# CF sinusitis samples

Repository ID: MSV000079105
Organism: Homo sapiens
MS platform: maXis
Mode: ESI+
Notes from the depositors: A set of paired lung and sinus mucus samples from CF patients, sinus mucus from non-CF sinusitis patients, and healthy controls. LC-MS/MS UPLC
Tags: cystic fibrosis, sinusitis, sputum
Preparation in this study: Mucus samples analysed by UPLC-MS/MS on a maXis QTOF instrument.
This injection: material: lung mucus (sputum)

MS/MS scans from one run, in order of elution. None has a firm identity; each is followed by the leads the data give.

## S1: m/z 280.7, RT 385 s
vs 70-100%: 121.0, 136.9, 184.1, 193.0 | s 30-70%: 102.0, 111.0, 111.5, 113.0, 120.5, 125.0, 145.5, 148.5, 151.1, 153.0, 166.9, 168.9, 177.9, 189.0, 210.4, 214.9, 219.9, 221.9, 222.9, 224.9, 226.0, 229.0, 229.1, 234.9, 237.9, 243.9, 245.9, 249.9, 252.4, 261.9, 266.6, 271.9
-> Likely inorganic or metal-containing ion. This scan alone may not settle the call. Confidence 0.76.

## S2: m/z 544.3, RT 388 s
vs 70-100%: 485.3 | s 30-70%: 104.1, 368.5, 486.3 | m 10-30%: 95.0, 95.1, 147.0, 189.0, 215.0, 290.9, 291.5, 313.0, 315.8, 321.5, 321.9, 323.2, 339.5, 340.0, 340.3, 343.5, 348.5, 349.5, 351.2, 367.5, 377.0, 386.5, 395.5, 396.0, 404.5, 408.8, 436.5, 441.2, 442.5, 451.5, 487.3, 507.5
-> Composition C26H52NNaO7P+; not identified further. This scan alone may not settle the call.

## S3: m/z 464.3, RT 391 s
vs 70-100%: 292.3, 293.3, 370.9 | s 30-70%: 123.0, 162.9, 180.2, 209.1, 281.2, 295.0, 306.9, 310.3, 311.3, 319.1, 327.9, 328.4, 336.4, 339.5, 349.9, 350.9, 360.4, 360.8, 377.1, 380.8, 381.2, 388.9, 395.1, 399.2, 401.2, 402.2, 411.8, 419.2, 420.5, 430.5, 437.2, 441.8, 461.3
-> Ion formula probably C23H47NO6P+. This scan alone may not settle the call.

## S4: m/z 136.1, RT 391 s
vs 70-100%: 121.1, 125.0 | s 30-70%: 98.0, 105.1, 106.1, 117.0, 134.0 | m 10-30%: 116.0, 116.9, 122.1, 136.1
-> Ion formula probably C9H14N+. This scan alone may not settle the call.

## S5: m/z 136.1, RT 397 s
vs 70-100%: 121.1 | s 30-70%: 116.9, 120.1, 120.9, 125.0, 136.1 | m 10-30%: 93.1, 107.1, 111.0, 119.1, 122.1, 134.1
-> Composition C9H14N+; not identified further. This scan alone may not settle the call.

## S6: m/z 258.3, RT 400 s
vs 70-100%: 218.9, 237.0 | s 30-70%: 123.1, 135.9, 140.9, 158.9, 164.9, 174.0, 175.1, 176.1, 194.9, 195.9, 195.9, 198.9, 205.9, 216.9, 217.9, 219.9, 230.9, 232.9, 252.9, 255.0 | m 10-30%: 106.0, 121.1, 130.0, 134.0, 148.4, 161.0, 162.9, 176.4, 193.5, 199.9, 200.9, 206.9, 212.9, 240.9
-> Ion formula probably C16H36NO+. This scan alone may not settle the call.

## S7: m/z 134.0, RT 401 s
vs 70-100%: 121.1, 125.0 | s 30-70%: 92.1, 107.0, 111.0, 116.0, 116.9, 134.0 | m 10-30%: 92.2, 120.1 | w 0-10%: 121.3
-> Likely inorganic or metal-containing ion. This scan alone may not settle the call. Confidence 0.61.

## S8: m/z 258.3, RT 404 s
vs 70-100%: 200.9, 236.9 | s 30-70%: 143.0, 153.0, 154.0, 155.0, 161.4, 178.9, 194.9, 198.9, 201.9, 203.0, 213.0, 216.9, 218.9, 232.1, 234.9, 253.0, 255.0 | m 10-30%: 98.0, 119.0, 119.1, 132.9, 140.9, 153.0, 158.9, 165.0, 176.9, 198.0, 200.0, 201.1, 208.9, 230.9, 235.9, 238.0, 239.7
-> Ion formula probably C16H36NO+. This scan alone may not settle the call.

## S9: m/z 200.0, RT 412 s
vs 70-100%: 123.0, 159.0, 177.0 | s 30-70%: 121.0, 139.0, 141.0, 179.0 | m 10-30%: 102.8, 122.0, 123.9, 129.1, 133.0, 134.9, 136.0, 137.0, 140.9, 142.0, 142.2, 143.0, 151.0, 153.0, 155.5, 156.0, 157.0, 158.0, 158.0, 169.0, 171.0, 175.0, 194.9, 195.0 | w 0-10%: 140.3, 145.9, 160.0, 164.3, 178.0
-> Ion formula probably C4H11NO2PS2+. This scan alone may not settle the call.

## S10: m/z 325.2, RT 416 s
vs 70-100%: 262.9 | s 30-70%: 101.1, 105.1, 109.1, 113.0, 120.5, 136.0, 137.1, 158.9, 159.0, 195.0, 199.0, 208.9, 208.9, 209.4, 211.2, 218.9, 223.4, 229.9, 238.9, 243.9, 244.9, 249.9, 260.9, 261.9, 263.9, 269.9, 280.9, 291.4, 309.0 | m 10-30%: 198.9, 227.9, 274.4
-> Ion formula probably C17H34NaO4+. This spectrum alone may not be enough to confirm it.

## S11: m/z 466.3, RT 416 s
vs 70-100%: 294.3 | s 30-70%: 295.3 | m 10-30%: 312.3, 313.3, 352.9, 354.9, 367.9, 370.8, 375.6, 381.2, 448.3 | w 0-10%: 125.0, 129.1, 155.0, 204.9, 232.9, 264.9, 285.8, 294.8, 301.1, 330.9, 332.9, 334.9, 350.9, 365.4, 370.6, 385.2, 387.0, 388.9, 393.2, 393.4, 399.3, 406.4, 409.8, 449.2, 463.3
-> Composition C23H49NO6P+; not identified further. This scan alone may not settle the call.

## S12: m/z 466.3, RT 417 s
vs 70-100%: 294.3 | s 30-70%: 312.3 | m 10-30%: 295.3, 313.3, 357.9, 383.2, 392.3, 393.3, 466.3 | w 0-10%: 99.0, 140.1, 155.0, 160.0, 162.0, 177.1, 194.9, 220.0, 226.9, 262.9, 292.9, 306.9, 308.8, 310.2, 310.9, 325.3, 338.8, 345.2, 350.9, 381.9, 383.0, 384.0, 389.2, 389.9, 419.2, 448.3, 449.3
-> Tentatively the lipid LPE O-18:1 (C23H48NO6P, [M+H]+). This scan alone may not settle the call. Confidence 0.66.

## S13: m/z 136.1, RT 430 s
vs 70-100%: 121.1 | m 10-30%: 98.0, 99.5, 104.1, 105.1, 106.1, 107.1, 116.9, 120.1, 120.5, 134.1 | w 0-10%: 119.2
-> Composition C9H14N+; not identified further. This scan alone may not settle the call.

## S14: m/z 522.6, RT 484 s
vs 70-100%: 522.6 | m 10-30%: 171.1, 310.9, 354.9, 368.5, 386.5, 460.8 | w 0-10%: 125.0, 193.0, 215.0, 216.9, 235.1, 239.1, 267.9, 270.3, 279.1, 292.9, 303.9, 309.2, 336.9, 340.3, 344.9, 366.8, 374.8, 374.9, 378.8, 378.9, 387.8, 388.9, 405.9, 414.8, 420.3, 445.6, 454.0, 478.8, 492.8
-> Ion formula probably C36H76N+. This scan alone may not settle the call.

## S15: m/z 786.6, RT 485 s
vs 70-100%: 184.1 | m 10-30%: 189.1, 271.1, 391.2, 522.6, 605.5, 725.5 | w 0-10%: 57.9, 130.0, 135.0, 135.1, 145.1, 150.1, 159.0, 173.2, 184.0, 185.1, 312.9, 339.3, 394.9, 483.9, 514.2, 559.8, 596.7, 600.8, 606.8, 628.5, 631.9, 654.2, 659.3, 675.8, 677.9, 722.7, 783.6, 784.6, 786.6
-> Composition C44H85NO8P+; not identified further. Class: Glycerophospholipids. This scan alone may not settle the call. Confidence 0.96.

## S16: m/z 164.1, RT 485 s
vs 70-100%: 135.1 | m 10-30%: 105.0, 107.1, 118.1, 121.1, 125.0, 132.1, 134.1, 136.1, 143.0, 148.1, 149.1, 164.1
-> Ion formula probably C11H18N+. This scan alone may not settle the call.
